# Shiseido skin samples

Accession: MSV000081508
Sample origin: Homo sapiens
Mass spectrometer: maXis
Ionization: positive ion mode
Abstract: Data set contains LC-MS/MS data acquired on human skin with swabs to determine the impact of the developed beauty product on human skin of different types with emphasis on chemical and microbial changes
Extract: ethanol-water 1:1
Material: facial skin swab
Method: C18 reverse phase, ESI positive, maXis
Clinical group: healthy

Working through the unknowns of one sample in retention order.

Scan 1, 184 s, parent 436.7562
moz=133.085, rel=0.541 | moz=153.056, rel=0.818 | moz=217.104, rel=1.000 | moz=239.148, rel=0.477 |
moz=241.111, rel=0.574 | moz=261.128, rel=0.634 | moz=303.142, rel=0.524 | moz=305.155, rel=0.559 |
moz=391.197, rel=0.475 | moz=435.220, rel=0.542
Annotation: No formula scored well. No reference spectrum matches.

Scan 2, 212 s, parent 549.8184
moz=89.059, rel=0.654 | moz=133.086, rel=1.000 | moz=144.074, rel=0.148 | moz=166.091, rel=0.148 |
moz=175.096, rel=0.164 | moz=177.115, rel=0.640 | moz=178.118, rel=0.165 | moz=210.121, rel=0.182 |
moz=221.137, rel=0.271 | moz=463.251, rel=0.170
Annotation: Small ions: 89.059 C4H9O2+. Possible markers: 89.059 (polyethylene glycol unit). No formula scored well. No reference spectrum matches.

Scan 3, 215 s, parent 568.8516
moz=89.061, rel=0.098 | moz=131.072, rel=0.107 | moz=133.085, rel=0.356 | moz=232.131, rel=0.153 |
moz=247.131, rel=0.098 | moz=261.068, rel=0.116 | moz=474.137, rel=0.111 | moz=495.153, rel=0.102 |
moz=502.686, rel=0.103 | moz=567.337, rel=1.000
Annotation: Small ions: 89.061 C4H9O2+. No formula scored well. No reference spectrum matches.
